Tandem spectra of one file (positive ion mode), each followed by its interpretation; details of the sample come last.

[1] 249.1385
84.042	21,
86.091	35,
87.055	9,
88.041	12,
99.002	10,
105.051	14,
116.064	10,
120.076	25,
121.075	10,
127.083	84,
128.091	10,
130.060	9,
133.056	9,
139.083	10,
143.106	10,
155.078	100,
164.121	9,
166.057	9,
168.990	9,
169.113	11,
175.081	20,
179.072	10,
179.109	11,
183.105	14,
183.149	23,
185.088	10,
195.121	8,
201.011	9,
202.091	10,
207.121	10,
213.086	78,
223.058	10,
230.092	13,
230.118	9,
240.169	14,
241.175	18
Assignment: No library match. Formula: undetermined. Small ions: 87.055 C3H7N2O+. Observed at 1.9 min.

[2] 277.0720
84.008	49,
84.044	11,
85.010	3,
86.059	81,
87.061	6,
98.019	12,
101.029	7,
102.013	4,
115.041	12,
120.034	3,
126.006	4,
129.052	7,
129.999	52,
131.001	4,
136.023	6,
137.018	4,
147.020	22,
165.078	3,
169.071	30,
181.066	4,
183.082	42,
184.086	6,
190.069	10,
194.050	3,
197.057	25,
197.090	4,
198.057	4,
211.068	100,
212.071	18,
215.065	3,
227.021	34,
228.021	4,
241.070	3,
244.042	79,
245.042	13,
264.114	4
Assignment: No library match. Formula: undetermined. Small ions: 86.059 C4H8NO+, 84.044 C4H6NO+, 84.008 C3H2NO2+. Observed at 2.4 min.

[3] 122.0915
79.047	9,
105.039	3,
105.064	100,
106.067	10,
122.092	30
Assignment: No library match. Tentative formulas, best first: C3H12N3O2+ (score 0.67, explains 53%). If right, neutral C3H11N3O2, [M+H]+. Neutral losses: NH3 to 105.064. Small ions: 105.064 C3H9N2O2+. Observed at 8.5 min.

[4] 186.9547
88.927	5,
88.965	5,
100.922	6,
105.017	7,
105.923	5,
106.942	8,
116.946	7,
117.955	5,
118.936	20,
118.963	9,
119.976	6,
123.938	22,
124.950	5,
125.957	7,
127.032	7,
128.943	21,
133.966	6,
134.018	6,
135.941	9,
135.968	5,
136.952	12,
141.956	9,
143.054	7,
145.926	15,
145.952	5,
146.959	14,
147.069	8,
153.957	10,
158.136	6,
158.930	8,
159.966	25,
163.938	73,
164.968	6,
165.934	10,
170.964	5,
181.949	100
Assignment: Likely inorganic or metal-containing ion. A better scan would help confirm this. (p = 0.78). Observed at 10.4 min.

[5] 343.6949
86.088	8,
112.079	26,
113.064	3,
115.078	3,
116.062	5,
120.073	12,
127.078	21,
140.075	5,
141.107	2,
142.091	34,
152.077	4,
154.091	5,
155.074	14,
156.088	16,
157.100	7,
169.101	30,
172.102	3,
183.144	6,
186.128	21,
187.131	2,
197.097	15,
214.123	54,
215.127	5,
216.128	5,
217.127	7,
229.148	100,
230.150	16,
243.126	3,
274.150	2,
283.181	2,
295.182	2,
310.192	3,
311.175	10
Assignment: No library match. Formula: undetermined. Observed at 2.5 min.

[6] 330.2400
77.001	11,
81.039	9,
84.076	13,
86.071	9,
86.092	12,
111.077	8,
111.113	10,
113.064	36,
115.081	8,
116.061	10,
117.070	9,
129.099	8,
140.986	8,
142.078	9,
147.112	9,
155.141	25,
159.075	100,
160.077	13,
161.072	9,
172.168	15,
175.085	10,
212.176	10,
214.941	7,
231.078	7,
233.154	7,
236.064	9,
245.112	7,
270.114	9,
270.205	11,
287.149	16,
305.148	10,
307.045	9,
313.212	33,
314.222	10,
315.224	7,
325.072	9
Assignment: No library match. Formula: undetermined. Neutral losses: NH3 to 313.212. Small ions: 117.070 C9H9+. Observed at 3.3 min.

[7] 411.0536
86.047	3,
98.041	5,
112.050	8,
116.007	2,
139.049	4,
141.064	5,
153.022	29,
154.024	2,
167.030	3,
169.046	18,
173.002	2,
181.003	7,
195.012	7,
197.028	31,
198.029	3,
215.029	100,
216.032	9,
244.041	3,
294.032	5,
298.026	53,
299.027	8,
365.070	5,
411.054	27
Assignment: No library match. Tentative formulas, best first: C11H16N4O11P+ (score 0.25, explains 93%). Observed at 2.4 min.

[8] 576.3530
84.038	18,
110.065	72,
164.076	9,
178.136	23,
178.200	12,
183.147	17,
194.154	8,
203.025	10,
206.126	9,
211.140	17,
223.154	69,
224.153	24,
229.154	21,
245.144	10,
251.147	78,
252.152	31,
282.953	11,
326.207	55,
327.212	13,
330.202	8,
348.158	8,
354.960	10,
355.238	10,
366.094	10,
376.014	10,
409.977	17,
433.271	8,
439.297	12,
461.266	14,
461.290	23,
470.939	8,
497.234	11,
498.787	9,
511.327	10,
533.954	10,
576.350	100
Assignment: Best ion formula, uncertain: C28H46N7O6+. A better scan would help confirm this. (p = 0.75). Observed at 11.2 min.
Assigned peaks: 576.350: C28H46N7O6+ precursor; 511.327: C27H41N7O3+•; 348.158: C19H24O6+•; 229.154: C11H21N2O3+; 224.153: C12H20N2O2+•; 211.140: C6H19N4O4+; 194.154: C12H20NO+; 178.136: C12H18O+•
Structure candidates for C28H45N7O6 [M+H]+, most likely first: CC(C)CC(NC(=O)C1CCCN1C(=O)C(CC(C)C)NC(=O)C(N)Cc1cnc[nH]1)C(=O)N1CCCC1C(=O)O 0.10; CC(C)CC(N)C(=O)NC(Cc1cnc[nH]1)C(=O)N1CCCC1C(=O)NC(CC(C)C)C(=O)N1CCCC1C(=O)O (in silico) 0.07; CCC(C)C(NC(=O)C1CCCN1C(=O)C(NC(=O)C(N)Cc1cnc[nH]1)C(C)CC)C(=O)N1CCCC1C(=O)O (in silico) 0.03; none of these 0.80

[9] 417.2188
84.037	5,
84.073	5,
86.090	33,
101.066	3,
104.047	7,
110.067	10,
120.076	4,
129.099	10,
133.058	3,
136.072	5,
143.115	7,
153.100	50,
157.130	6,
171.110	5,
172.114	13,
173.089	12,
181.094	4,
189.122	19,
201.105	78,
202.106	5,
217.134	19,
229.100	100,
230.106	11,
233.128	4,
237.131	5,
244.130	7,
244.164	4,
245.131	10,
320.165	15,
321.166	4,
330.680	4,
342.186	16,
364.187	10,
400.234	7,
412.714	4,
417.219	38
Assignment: C18H33N4O5S+; most likely C18H32N4O5S as [M+H]+. No structure assigned. (p = 0.83). Observed at 2.2 min.
Assigned peaks: 417.219: C18H33N4O5S+ precursor; 364.187: C15H30N3O5S+ (loss of C3H3N); 342.186: C16H28N3O3S+ (loss of C2H5NO2); 245.131: C11H21N2O2S+; 244.164: C11H22N3O3+; 237.131: C14H21OS+; 217.134: C13H17N2O+; 201.105: C9H17N2OS+; 189.122: C8H17N2O3+; 172.114: C9H18NS+; 136.072: C3H10N3O3+
Structure candidates for C18H32N4O5S [M+H]+, most likely first: CSCCC(NC(=O)C1CCCN1)C(=O)NC(CC(C)C)C(=O)NCC(=O)O (in silico) 0.12; none of these 0.88

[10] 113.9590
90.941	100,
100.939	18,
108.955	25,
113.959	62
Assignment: Likely inorganic or metal-containing ion. A better scan would help confirm this. (p = 0.54). Observed at 11.2 min.

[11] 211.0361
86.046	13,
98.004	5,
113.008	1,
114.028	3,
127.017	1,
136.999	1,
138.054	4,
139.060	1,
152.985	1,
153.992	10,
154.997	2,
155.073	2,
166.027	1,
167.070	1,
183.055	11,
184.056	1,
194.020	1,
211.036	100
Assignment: Best ion formula, uncertain: C11H8NaO3+. Another ion of the same compound would help confirm this. Observed at 2.4 min.

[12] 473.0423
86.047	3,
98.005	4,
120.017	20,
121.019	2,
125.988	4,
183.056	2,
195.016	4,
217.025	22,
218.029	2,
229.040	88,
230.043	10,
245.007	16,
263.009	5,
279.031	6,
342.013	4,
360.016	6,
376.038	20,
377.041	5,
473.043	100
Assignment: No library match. Tentative formulas, best first: C22H12F3N2O5S+ (score 0.35, explains 100%). Observed at 2.6 min.

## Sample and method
Source given for the study: Homo sapiens
Mass spectrometer: maXis
Method: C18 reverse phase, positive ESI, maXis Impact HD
Project: HMP cultures full set
